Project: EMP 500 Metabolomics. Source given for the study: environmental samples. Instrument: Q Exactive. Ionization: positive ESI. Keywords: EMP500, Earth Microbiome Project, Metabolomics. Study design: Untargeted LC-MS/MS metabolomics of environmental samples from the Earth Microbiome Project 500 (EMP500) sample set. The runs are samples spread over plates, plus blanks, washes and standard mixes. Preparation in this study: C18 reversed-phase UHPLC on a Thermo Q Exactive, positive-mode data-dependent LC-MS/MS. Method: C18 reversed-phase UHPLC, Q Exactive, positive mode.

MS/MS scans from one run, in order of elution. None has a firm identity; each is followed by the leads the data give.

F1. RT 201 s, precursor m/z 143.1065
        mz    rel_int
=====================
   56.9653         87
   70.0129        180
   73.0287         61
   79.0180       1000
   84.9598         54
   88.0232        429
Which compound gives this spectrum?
Likely formula C8H14O2 ([M+H]+, ion C8H15O2+). Much of the strong signal is not assigned to this ion.

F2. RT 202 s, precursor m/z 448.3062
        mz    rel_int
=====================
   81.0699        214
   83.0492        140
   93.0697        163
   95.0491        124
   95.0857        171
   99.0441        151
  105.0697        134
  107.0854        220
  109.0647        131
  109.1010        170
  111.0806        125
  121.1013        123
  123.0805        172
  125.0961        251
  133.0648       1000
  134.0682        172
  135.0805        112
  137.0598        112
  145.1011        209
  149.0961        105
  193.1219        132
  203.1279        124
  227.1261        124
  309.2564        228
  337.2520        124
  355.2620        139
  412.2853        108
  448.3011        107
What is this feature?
Likely formula C26H41NO5 ([M+H]+, ion C26H42NO5+). Likely class: Steroids and steroid derivatives. A better scan would help confirm this.
Peak formulas, by exact mass: m/z 448.3011 precursor; m/z 412.2853 C26H38NO3+; m/z 355.2620 C24H35O2+; m/z 337.2520 C24H33O+; m/z 309.2564 C23H33+; m/z 203.1279 C10H19O4+; m/z 193.1219 C12H17O2+; m/z 149.0961 C10H13O+; m/z 145.1011 C11H13+; m/z 137.0598 C8H9O2+; m/z 135.0805 C9H11O+; m/z 133.0648 C9H9O+; m/z 125.0961 C8H13O+; m/z 123.0805 C8H11O+; m/z 121.1013 C9H13+; m/z 111.0806 C7H11O+; m/z 109.1010 C8H13+; m/z 109.0647 C7H9O+; m/z 107.0854 C8H11+; m/z 105.0697 C8H9+; m/z 99.0441 C5H7O2+; m/z 95.0857 C7H11+; m/z 95.0491 C6H7O+; m/z 93.0697 C7H9+; m/z 83.0492 C5H7O+; m/z 81.0699 C6H9+
Chance of each structure for C26H41NO5 [M+H]+: CC(CCC(=O)NCC(=O)O)C1CCC2C3CCC4CC(O)CCC4(C)C3CC(=O)C12C (in silico), p=0.10; not listed, p=0.90

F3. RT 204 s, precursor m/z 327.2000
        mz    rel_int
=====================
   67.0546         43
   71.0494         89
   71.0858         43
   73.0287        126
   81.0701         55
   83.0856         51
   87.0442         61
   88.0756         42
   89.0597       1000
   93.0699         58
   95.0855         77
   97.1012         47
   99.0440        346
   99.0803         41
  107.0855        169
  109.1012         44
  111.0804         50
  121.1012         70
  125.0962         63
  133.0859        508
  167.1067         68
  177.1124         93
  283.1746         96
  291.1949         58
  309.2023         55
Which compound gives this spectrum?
Tentatively heptaethylene glycol, OCCOCCOCCOCCOCCOCCOCCO (C14H30O8, [M+H]+). A better scan would help confirm this.
Peak formulas, by exact mass: m/z 283.1746 C12H27O7+; m/z 177.1124 C8H17O4+; m/z 167.1067 C10H15O2+; m/z 133.0859 C6H13O3+; m/z 125.0962 C8H13O+; m/z 121.1012 C9H13+; m/z 111.0804 C7H11O+; m/z 109.1012 C8H13+; m/z 107.0855 C8H11+; m/z 99.0803 C6H11O+; m/z 99.0440 C5H7O2+; m/z 97.1012 C7H13+; m/z 95.0855 C7H11+; m/z 93.0699 C7H9+; m/z 89.0597 C4H9O2+; m/z 87.0442 C4H7O2+; m/z 83.0856 C6H11+; m/z 81.0701 C6H9+; m/z 73.0287 C3H5O2+; m/z 71.0858 C5H11+; m/z 71.0494 C4H7O+; m/z 67.0546 C5H7+
Chance of each structure for C14H30O8 [M+H]+: heptaethylene glycol, OCCOCCOCCOCCOCCOCCOCCO, p=0.50; not listed, p=0.50

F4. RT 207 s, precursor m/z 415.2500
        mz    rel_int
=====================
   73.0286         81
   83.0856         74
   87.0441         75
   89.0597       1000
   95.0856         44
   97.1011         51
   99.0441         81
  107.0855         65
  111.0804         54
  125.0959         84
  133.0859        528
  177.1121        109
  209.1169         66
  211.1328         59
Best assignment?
Ion formula probably C25H35O5+. A better scan would help confirm this.
Peak formulas, by exact mass: m/z 211.1328 C12H19O3+; m/z 209.1169 C12H17O3+; m/z 125.0959 C8H13O+; m/z 111.0804 C7H11O+; m/z 107.0855 C8H11+; m/z 99.0441 C5H7O2+; m/z 97.1011 C7H13+; m/z 95.0856 C7H11+; m/z 87.0441 C4H7O2+; m/z 83.0856 C6H11+; m/z 73.0286 C3H5O2+

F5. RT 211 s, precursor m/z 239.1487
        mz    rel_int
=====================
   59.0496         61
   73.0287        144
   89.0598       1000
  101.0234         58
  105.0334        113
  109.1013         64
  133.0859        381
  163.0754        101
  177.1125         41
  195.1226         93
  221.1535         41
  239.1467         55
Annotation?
Likely pentaethylene glycol, OCCOCCOCCOCCOCCO or a close isomer (C10H22O6, [M+H]+). Likely class: Organooxygen compounds.
Peak formulas, by exact mass: m/z 239.1467 precursor; m/z 195.1226 C8H19O5+; m/z 177.1125 C8H17O4+; m/z 133.0859 C6H13O3+; m/z 109.1013 C8H13+; m/z 105.0334 C7H5O+; m/z 101.0234 C4H5O3+; m/z 89.0598 C4H9O2+; m/z 73.0287 C3H5O2+; m/z 59.0496 C3H7O+
Chance of each structure for C10H22O6 [M+H]+: pentaethylene glycol, OCCOCCOCCOCCOCCO, p=0.32; not listed, p=0.68

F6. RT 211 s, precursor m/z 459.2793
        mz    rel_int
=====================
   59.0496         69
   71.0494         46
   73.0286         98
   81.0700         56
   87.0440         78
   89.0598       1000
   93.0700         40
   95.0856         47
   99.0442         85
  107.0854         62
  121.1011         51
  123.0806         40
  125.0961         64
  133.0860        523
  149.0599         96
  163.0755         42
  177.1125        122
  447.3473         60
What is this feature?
Tentatively decaethylene glycol, OCCOCCOCCOCCOCCOCCOCCOCCOCCOCCO (C20H42O11, [M+H]+).
Peak formulas, by exact mass: m/z 177.1125 C8H17O4+; m/z 163.0755 C10H11O2+; m/z 149.0599 C9H9O2+; m/z 133.0860 C6H13O3+; m/z 125.0961 C8H13O+; m/z 123.0806 C8H11O+; m/z 121.1011 C9H13+; m/z 107.0854 C8H11+; m/z 99.0442 C5H7O2+; m/z 95.0856 C7H11+; m/z 93.0700 C7H9+; m/z 89.0598 C4H9O2+; m/z 87.0440 C4H7O2+; m/z 81.0700 C6H9+; m/z 73.0286 C3H5O2+; m/z 71.0494 C4H7O+; m/z 59.0496 C3H7O+
Chance of each structure for C20H42O11 [M+H]+: decaethylene glycol, OCCOCCOCCOCCOCCOCCOCCOCCOCCOCCO, p=0.62; not listed, p=0.38

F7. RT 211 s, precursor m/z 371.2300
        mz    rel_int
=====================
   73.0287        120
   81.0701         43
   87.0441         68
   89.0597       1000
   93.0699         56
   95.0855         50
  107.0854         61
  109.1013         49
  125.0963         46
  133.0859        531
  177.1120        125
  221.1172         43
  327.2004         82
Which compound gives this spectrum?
Likely Octaethylene glycol, OCCOCCOCCOCCOCCOCCOCCOCCO or a close isomer (C16H34O9, [M+H]+).
Peak formulas, by exact mass: m/z 327.2004 C14H31O8+; m/z 177.1120 C8H17O4+; m/z 133.0859 C6H13O3+; m/z 125.0963 C8H13O+; m/z 109.1013 C8H13+; m/z 107.0854 C8H11+; m/z 95.0855 C7H11+; m/z 93.0699 C7H9+; m/z 89.0597 C4H9O2+; m/z 87.0441 C4H7O2+; m/z 81.0701 C6H9+; m/z 73.0287 C3H5O2+
Chance of each structure for C16H34O9 [M+H]+: Octaethylene glycol, OCCOCCOCCOCCOCCOCCOCCOCCO, p=0.44; not listed, p=0.56

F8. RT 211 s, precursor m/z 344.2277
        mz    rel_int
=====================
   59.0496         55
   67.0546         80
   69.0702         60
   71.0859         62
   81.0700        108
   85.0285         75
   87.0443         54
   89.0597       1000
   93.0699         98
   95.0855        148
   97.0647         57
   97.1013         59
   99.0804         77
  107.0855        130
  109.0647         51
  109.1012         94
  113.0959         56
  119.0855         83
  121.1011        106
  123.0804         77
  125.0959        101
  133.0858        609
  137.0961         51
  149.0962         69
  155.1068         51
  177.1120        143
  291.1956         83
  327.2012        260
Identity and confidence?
Tentatively heptaethylene glycol, OCCOCCOCCOCCOCCOCCOCCO (C14H30O8, [M+NH4]+). A better scan would help confirm this.
Peak formulas, by exact mass: m/z 327.2012 C14H31O8+; m/z 177.1120 C8H17O4+; m/z 155.1068 C9H15O2+; m/z 149.0962 C10H13O+; m/z 137.0961 C9H13O+; m/z 133.0858 C6H13O3+; m/z 125.0959 C8H13O+; m/z 123.0804 C8H11O+; m/z 121.1011 C9H13+; m/z 119.0855 C9H11+; m/z 113.0959 C7H13O+; m/z 109.1012 C8H13+; m/z 109.0647 C7H9O+; m/z 107.0855 C8H11+; m/z 99.0804 C6H11O+; m/z 97.1013 C7H13+; m/z 97.0647 C6H9O+; m/z 95.0855 C7H11+; m/z 93.0699 C7H9+; m/z 89.0597 C4H9O2+; m/z 87.0443 C4H7O2+; m/z 85.0285 C4H5O2+; m/z 81.0700 C6H9+; m/z 71.0859 C5H11+; m/z 69.0702 C5H9+; m/z 67.0546 C5H7+; m/z 59.0496 C3H7O+
Chance of each structure for C14H30O8 [M+NH4]+: heptaethylene glycol, OCCOCCOCCOCCOCCOCCOCCO, p=0.55; not listed, p=0.45
